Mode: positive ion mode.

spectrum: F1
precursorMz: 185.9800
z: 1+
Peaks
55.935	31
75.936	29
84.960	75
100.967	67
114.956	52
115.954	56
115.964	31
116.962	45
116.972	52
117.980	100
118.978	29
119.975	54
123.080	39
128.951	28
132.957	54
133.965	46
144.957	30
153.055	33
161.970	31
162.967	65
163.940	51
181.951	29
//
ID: Likely inorganic or metal-containing ion. RT = 14 s

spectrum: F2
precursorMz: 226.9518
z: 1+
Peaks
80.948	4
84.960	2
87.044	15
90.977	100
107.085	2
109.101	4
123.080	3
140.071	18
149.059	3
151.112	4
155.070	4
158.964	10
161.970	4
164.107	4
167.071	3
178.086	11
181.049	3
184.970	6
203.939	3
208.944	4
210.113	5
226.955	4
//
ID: Probably not a sample metabolite as such: salt cluster ion, C3HO4F3Na3+. RT = 18 s

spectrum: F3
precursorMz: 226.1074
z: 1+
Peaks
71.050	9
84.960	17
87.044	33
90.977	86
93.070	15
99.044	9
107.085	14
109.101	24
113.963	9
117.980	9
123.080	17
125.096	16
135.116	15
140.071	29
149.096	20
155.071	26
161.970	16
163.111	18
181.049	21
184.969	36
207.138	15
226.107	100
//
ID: Ion C11H16NO4+, likely [M+H]+ of C11H15NO4; structure open. A better scan would help confirm this. RT = 19 s.
Peaks:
- 71.050 C4H7O+
- 87.044 C4H7O2+
- 93.070 C7H9+
- 99.044 C5H7O2+
- 107.085 C8H11+
- 109.101 C8H13+
- 123.080 C8H11O+
- 125.096 C8H13O+
- 135.116 C10H15+
- 140.071 C7H10NO2+
- 149.096 C10H13O+
- 155.071 C8H11O3+
- 181.049 C9H9O4+
- 226.107 precursor

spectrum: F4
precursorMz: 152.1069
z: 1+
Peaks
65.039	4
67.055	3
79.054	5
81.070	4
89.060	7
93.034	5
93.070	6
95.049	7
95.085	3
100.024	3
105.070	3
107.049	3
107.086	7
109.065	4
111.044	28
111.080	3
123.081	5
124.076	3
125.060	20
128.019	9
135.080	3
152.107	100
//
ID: Tentative composition C9H14NO+. RT = 21 s.
Peaks:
- 65.039 C5H5+
- 67.055 C5H7+
- 79.054 C6H7+
- 81.070 C6H9+
- 93.034 C6H5O+
- 93.070 C7H9+
- 95.049 C6H7O+
- 95.085 C7H11+
- 105.070 C8H9+
- 107.049 C7H7O+
- 107.086 C8H11+
- 109.065 C7H9O+
- 111.080 C7H11O+
- 123.081 C8H11O+
- 124.076 C7H10NO+
- 135.080 C9H11O+
- 152.107 precursor

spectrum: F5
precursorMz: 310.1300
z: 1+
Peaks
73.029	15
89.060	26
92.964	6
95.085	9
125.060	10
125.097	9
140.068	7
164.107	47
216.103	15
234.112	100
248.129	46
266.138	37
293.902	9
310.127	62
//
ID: Ion C15H20NO6+, likely [M+H]+ of C15H19NO6; structure open. A better scan would help confirm this. RT = 29 s.
Peaks:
- 73.029 C3H5O2+
- 89.060 C4H9O2+
- 95.085 C7H11+
- 125.060 C7H9O2+
- 125.097 C8H13O+
- 164.107 C10H14NO+
- 216.103 C13H14NO2+
- 234.112 C13H16NO3+
- 248.129 C14H18NO3+
- 266.138 C14H20NO4+
- 310.127 precursor

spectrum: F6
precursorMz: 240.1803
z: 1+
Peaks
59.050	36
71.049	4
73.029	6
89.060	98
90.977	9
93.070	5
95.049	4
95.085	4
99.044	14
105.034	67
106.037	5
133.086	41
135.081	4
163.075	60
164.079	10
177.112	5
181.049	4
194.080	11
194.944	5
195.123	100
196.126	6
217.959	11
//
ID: Tentative composition C10H26NO5+. RT = 38 s.
Candidates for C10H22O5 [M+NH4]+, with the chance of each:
- 3,6,9,12-Tetraoxatetradecan-1-ol, CCOCCOCCOCCOCCO (26%)
- Tetraglyme, COCCOCCOCCOCCOC (5%)
- other (69%)
Peaks:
- 59.050 C3H7O+
- 73.029 C3H5O2+
- 89.060 C4H9O2+
- 93.070 C7H9+
- 95.085 C7H11+
- 99.044 C5H7O2+
- 177.112 C8H17O4+
- 195.123 C8H19O5+

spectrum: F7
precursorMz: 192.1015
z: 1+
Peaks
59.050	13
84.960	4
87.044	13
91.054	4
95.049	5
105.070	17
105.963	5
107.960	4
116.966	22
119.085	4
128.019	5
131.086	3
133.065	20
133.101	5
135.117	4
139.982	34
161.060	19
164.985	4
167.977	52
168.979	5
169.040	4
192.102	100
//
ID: Mass differences fit CH5N to 161.060. By mass alone: 133.101 C10H13+, 131.086 C10H11+, 119.085 C9H11+, 105.070 C8H9+, 91.054 C7H7+, 87.044 C4H7O2+, 59.050 C3H7O+. RT = 45 s

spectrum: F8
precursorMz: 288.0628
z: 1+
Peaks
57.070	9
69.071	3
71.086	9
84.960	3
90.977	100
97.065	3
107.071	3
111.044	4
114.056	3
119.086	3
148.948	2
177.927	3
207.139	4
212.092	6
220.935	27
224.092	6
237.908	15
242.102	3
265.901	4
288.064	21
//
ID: By mass alone: 71.086 C5H11+, 57.070 C4H9+. RT = 50 s

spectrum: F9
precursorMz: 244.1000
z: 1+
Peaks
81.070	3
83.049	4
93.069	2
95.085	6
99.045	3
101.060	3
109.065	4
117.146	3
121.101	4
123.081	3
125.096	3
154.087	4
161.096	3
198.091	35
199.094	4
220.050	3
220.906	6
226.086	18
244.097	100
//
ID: By mass alone: 154.087 C8H12NO2+, 125.096 C8H13O+, 121.101 C9H13+, 101.060 C5H9O2+, 99.045 C5H7O2+, 95.085 C7H11+, 93.069 C7H9+, 81.070 C6H9+. RT = 56 s

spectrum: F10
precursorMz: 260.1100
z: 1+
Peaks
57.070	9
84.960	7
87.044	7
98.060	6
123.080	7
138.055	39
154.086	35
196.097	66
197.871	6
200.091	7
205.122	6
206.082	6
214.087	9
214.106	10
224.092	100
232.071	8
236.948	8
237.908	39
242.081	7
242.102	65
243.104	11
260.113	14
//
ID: Tentative composition C11H18NO6+. RT = 66 s.
Peaks:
- 57.070 C4H9+
- 87.044 C4H7O2+
- 98.060 C5H8NO+
- 123.080 C8H11O+
- 138.055 C7H8NO2+
- 154.086 C8H12NO2+
- 196.097 C10H14NO3+
- 200.091 C9H14NO4+
- 206.082 C11H12NO3+
- 224.092 C11H14NO4+
- 242.102 C11H16NO5+
- 260.113 precursor

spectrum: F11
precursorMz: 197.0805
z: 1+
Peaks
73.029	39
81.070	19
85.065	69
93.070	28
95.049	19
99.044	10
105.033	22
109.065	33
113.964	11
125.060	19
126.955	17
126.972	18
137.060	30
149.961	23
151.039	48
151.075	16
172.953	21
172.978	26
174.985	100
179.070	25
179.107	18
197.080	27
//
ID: Tentative composition C10H13O4+. RT = 69 s.
Peaks:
- 73.029 C3H5O2+
- 81.070 C6H9+
- 85.065 C5H9O+
- 93.070 C7H9+
- 95.049 C6H7O+
- 99.044 C5H7O2+
- 105.033 C7H5O+
- 109.065 C7H9O+
- 125.060 C7H9O2+
- 137.060 C8H9O2+
- 151.039 C8H7O3+
- 151.075 C9H11O2+
- 179.070 C10H11O3+
- 197.080 precursor

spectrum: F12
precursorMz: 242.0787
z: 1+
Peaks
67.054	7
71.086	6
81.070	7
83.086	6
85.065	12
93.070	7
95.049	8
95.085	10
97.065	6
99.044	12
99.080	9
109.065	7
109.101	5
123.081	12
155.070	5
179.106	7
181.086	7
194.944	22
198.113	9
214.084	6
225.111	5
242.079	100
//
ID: Mass differences fit CO to 214.084. By mass alone: 95.085 C7H11+, 93.070 C7H9+, 83.086 C6H11+, 81.070 C6H9+, 71.086 C5H11+, 67.054 C5H7+. RT = 70 s

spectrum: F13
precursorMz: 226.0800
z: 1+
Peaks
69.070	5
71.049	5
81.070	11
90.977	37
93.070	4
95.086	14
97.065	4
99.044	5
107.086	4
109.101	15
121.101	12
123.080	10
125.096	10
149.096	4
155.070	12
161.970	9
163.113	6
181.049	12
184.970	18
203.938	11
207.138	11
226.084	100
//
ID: By mass alone: 71.049 C4H7O+. RT = 71 s

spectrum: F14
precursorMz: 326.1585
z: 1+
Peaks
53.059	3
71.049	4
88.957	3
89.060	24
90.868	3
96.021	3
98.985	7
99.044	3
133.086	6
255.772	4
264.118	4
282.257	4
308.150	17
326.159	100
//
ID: Ion C16H24NO6+, likely [M+H]+ of C16H23NO6; structure open. A better scan would help confirm this. RT = 79 s.
Peaks:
- 71.049 C4H7O+
- 89.060 C4H9O2+
- 96.021 C5H4O2+•
- 99.044 C5H7O2+
- 133.086 C6H13O3+
- 308.150 C16H22NO5+
- 326.159 precursor

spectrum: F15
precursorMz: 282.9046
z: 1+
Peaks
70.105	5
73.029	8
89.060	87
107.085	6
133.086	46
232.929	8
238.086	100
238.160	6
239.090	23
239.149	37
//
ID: By mass alone: 73.029 C3H5O2+. RT = 87 s

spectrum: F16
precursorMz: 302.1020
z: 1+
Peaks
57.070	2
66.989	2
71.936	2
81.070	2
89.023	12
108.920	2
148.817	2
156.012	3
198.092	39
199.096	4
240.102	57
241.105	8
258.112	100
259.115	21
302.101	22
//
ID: Tentative formulas, best first: C16H16NO5+, score 0.87. The first would be C16H15NO5 as [M+H]+. If C16H16NO5+: assigned ions: 258.112 C15H16NO3+, 240.102 C15H14NO2+, 198.092 C13H12NO+, 89.023 C3H5O3+. Mass differences fit CO2 to 258.112. RT = 93 s

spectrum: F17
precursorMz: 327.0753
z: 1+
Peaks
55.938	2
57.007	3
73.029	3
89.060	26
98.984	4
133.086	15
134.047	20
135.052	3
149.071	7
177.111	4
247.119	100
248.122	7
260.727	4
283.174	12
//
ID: Tentative composition C12H15N4O5S+. RT = 94 s.
Peaks:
- 89.060 C4H9O2+
- 134.047 C7H6N2O+•
- 149.071 C8H9N2O+
- 247.119 C12H15N4O2+

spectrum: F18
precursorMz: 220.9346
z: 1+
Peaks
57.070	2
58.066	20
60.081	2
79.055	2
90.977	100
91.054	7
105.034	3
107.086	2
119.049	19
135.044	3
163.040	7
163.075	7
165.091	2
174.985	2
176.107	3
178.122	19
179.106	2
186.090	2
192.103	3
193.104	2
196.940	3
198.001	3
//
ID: Unassigned. RT = 96 s

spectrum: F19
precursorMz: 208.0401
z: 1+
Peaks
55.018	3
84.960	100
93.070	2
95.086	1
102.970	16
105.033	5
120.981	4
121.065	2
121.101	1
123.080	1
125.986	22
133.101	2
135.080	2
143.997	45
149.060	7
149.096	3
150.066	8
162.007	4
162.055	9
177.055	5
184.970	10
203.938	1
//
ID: Probably not a sample metabolite as such: calcium adduct ion, CaC7H10N3O2+. RT = 96 s

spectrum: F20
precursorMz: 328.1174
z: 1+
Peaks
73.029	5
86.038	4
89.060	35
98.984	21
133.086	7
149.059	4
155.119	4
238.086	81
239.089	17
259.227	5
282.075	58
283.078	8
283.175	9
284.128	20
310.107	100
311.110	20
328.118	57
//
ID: Ion C18H18NO5+, likely [M+H]+ of C18H17NO5; structure open. RT = 110 s.
Peaks:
- 73.029 C3H5O2+
- 149.059 C9H9O2+
- 238.086 C15H12NO2+
- 282.075 C16H12NO4+
- 284.128 C17H18NO3+
- 310.107 C18H16NO4+
- 328.118 precursor

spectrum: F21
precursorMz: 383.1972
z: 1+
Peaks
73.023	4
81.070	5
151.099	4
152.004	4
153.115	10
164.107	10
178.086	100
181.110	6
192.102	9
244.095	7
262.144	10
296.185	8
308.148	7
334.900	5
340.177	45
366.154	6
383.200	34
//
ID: Tentative formulas, best first: C22H27N2O4+, score 0.63. The first would be C22H26N2O4 as [M+H]+. If C22H27N2O4+: assigned ions: 262.144 C15H20NO3+, 192.102 C11H14NO2+, 178.086 C10H12NO2+, 164.107 C10H14NO+, 81.070 C6H9+. RT = 111 s

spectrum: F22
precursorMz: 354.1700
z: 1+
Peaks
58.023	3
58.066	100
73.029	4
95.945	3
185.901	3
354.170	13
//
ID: Tentative composition C21H24NO4+. RT = 138 s.
Peaks:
- 58.066 C3H8N+
- 73.029 C3H5O2+
- 354.170 precursor

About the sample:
Organism: Homo sapiens
Instrument: Q Exactive
Study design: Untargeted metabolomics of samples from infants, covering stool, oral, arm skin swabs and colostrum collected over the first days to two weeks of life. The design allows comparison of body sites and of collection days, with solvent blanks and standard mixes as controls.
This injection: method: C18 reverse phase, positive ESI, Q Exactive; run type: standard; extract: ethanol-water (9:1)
